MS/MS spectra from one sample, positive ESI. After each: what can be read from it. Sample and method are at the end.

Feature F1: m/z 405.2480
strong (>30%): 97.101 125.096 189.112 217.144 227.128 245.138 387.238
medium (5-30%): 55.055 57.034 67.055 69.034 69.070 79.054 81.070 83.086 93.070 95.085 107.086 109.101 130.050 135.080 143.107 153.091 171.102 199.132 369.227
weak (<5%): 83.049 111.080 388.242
Tentative composition C20H37O8+. Retention 184 s.
Assigned peaks: 387.238 C20H35O7+ (H2O lost); 369.227 C20H33O6+ (2 H2O lost); 245.138 C12H21O5+ (C8H16O3 lost); 227.128 C12H19O4+ (C8H18O4 lost); 217.144 C11H21O4+ (C9H16O4 lost); 199.132 C11H19O3+; 189.112 C9H17O4+; 171.102 C9H15O3+; 153.091 C9H13O2+; 143.107 C8H15O2+; 135.080 C9H11O+; 125.096 C8H13O+; 111.080 C7H11O+; 109.101 C8H13+; 107.086 C8H11+; 97.101 C7H13+; 95.085 C7H11+; 93.070 C7H9+; 83.086 C6H11+; 83.049 C5H7O+; 81.070 C6H9+; 79.054 C6H7+; 69.070 C5H9+; 69.034 C4H5O+; 67.055 C5H7+; 57.034 C3H5O+; 55.055 C4H7+

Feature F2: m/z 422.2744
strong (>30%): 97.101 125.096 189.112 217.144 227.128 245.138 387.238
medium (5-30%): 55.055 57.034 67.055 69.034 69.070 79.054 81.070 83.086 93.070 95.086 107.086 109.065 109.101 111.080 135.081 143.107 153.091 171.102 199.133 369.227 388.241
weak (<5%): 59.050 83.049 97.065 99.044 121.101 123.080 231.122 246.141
Tentative composition C20H40NO8+. Retention 184 s.
Assigned peaks: 387.238 C20H35O7+ (H2O + NH3 lost); 369.227 C20H33O6+ (2 H2O + NH3 lost); 245.138 C12H21O5+ (C8H19NO3 lost); 231.122 C11H19O5+ (C9H21NO3 lost); 227.128 C12H19O4+ (C8H21NO4 lost); 217.144 C11H21O4+; 199.133 C11H19O3+; 189.112 C9H17O4+; 171.102 C9H15O3+; 153.091 C9H13O2+; 143.107 C8H15O2+; 135.081 C9H11O+; 125.096 C8H13O+; 123.080 C8H11O+; 121.101 C9H13+; 111.080 C7H11O+; 109.101 C8H13+; 109.065 C7H9O+; 107.086 C8H11+; 99.044 C5H7O2+; 97.101 C7H13+; 97.065 C6H9O+; 95.086 C7H11+; 93.070 C7H9+; 83.086 C6H11+; 83.049 C5H7O+; 81.070 C6H9+; 79.054 C6H7+; 69.070 C5H9+; 69.034 C4H5O+; 67.055 C5H7+; 59.050 C3H7O+; 57.034 C3H5O+; 55.055 C4H7+

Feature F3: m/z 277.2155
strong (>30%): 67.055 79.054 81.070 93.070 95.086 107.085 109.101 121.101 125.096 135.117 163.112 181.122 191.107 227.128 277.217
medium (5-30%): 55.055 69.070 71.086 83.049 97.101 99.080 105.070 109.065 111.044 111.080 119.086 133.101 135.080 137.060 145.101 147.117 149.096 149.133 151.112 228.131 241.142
The ion is C18H29O2+. Retention 184 s.
Assigned peaks: 277.217 C18H29O2+ precursor; 191.107 C12H15O2+ (C6H14 lost); 181.122 C11H17O2+ (C7H12 lost); 163.112 C11H15O+ (C7H14O lost); 151.112 C10H15O+ (C8H14O lost); 149.133 C11H17+ (C7H12O2 lost); 149.096 C10H13O+ (C8H16O lost); 147.117 C11H15+ (C7H14O2 lost); 145.101 C11H13+ (C7H16O2 lost); 137.060 C8H9O2+ (C10H20 lost); 135.117 C10H15+ (C8H14O2 lost); 135.080 C9H11O+ (C9H18O lost); 133.101 C10H13+ (C8H16O2 lost); 125.096 C8H13O+ (C10H16O lost); 121.101 C9H13+ (C9H16O2 lost); 119.086 C9H11+ (C9H18O2 lost); 111.080 C7H11O+ (C11H18O lost); 111.044 C6H7O2+ (C12H22 lost); 109.101 C8H13+ (C10H16O2 lost); 109.065 C7H9O+ (C11H20O lost); 107.085 C8H11+ (C10H18O2 lost); 105.070 C8H9+ (C10H20O2 lost); 99.080 C6H11O+ (C12H18O lost); 97.101 C7H13+ (C11H16O2 lost); 95.086 C7H11+ (C11H18O2 lost); 93.070 C7H9+ (C11H20O2 lost); 83.049 C5H7O+ (C13H22O lost); 81.070 C6H9+ (C12H20O2 lost); 79.054 C6H7+ (C12H22O2 lost); 71.086 C5H11+; 69.070 C5H9+; 67.055 C5H7+; 55.055 C4H7+

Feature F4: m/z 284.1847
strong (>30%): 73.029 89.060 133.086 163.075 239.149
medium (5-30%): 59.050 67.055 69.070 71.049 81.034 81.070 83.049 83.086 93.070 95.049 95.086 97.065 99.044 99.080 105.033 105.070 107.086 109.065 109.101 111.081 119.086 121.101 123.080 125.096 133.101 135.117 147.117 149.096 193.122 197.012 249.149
Ion C15H26NO4+, likely [M+NH4]+ of C15H22O4; structure open. A better scan would help confirm this. Retention 185 s.
Assigned peaks: 249.149 C15H21O3+ (H2O + NH3 lost); 193.122 C12H17O2+ (C3H9NO2 lost); 149.096 C10H13O+ (C5H13NO3 lost); 147.117 C11H15+ (C4H11NO4 lost); 135.117 C10H15+ (C5H11NO4 lost); 133.101 C10H13+ (C5H13NO4 lost); 125.096 C8H13O+ (C7H13NO3 lost); 123.080 C8H11O+ (C7H15NO3 lost); 121.101 C9H13+ (C6H13NO4 lost); 119.086 C9H11+ (C6H15NO4 lost); 111.081 C7H11O+ (C8H15NO3 lost); 109.101 C8H13+ (C7H13NO4 lost); 109.065 C7H9O+ (C8H17NO3 lost); 107.086 C8H11+ (C7H15NO4 lost); 105.070 C8H9+ (C7H17NO4 lost); 105.033 C7H5O+ (C8H21NO3 lost); 99.080 C6H11O+ (C9H15NO3 lost); 99.044 C5H7O2+ (C10H19NO2 lost); 97.065 C6H9O+ (C9H17NO3 lost); 95.086 C7H11+ (C8H15NO4 lost); 95.049 C6H7O+ (C9H19NO3 lost); 93.070 C7H9+ (C8H17NO4 lost); 83.086 C6H11+; 83.049 C5H7O+; 81.070 C6H9+; 81.034 C5H5O+; 73.029 C3H5O2+; 71.049 C4H7O+; 69.070 C5H9+; 67.055 C5H7+; 59.050 C3H7O+

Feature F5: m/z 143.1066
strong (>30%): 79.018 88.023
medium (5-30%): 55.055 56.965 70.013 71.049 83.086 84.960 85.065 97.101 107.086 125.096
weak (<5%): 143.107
Ion C8H15O2+, likely [M+H]+ of C8H14O2; structure open. Much of the strong signal is not assigned to this ion. Retention 185 s.

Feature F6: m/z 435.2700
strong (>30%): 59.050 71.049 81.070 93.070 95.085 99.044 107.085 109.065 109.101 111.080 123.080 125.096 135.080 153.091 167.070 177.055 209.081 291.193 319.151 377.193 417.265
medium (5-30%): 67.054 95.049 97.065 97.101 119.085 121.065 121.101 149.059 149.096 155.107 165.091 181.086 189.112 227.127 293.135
Tentative composition C23H40NaO6+. This ion alone may not settle the call. Retention 185 s.
Assigned peaks: 377.193 C19H30NaO6+ (C4H10 lost); 319.151 C16H24NaO5+ (C7H16O lost); 293.135 C14H22NaO5+ (C9H18O lost); 291.193 C16H28NaO3+ (C7H12O3 lost); 227.127 C12H19O4+; 209.081 C11H13O4+; 189.112 C9H17O4+; 181.086 C10H13O3+; 177.055 C10H9O3+; 167.070 C9H11O3+; 165.091 C10H13O2+; 155.107 C9H15O2+; 153.091 C9H13O2+; 149.096 C10H13O+; 149.059 C9H9O2+; 135.080 C9H11O+; 125.096 C8H13O+; 123.080 C8H11O+; 121.101 C9H13+; 121.065 C8H9O+; 119.085 C9H11+; 111.080 C7H11O+; 109.101 C8H13+; 109.065 C7H9O+; 107.085 C8H11+; 99.044 C5H7O2+; 97.101 C7H13+; 97.065 C6H9O+; 95.085 C7H11+; 95.049 C6H7O+; 93.070 C7H9+; 81.070 C6H9+; 71.049 C4H7O+; 67.054 C5H7+; 59.050 C3H7O+

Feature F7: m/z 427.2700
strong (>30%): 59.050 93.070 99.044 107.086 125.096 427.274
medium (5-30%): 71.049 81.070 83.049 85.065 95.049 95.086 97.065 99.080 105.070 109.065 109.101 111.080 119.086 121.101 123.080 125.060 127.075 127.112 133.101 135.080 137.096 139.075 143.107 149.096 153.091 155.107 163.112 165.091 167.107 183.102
Fragments with one fitting formula: 155.107 C9H15O2+, 149.096 C10H13O+, 143.107 C8H15O2+, 137.096 C9H13O+, 135.080 C9H11O+, 133.101 C10H13+, 127.075 C7H11O2+, 125.096 C8H13O+, 125.060 C7H9O2+, 121.101 C9H13+, 119.086 C9H11+, 111.080 C7H11O+, 109.101 C8H13+, 109.065 C7H9O+, 107.086 C8H11+, 105.070 C8H9+, 99.080 C6H11O+, 99.044 C5H7O2+, 97.065 C6H9O+, 95.086 C7H11+, 95.049 C6H7O+, 93.070 C7H9+, 85.065 C5H9O+, 83.049 C5H7O+, 81.070 C6H9+, 71.049 C4H7O+, 59.050 C3H7O+. Tentative formulas, best first: C23H39O7+ 0.47. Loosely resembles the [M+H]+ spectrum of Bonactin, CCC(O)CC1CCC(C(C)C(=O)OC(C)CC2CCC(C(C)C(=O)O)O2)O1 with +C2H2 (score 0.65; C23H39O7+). Retention 187 s.

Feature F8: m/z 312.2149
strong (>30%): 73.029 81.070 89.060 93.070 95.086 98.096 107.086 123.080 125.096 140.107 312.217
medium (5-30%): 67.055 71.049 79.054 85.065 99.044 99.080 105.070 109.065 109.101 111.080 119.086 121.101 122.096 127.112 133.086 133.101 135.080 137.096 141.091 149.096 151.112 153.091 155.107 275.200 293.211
Ion C17H30NO4+, likely [M+H]+ of C17H29NO4; structure open. Retention 187 s.
Assigned peaks: 312.217 C17H30NO4+ precursor; 155.107 C9H15O2+ (C8H15NO2 lost); 153.091 C9H13O2+ (C8H17NO2 lost); 151.112 C10H15O+ (C7H15NO3 lost); 149.096 C10H13O+ (C7H17NO3 lost); 141.091 C8H13O2+ (C9H17NO2 lost); 140.107 C8H14NO+ (C9H16O3 lost); 137.096 C9H13O+ (C8H17NO3 lost); 135.080 C9H11O+ (C8H19NO3 lost); 133.101 C10H13+ (C7H17NO4 lost); 127.112 C8H15O+ (C9H15NO3 lost); 125.096 C8H13O+ (C9H17NO3 lost); 123.080 C8H11O+ (C9H19NO3 lost); 122.096 C8H12N+ (C9H18O4 lost); 121.101 C9H13+ (C8H17NO4 lost); 119.086 C9H11+ (C8H19NO4 lost); 111.080 C7H11O+; 109.101 C8H13+; 109.065 C7H9O+; 107.086 C8H11+; 105.070 C8H9+; 99.080 C6H11O+; 99.044 C5H7O2+; 98.096 C6H12N+; 95.086 C7H11+; 93.070 C7H9+; 85.065 C5H9O+; 81.070 C6H9+; 79.054 C6H7+; 73.029 C3H5O2+; 71.049 C4H7O+; 67.055 C5H7+

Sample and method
Source given for the study: environmental samples
Instrument: Q Exactive
Preparation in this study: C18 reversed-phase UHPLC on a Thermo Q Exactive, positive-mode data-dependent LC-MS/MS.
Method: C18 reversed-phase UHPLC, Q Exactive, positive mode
Dataset: EMP 500 Metabolomics
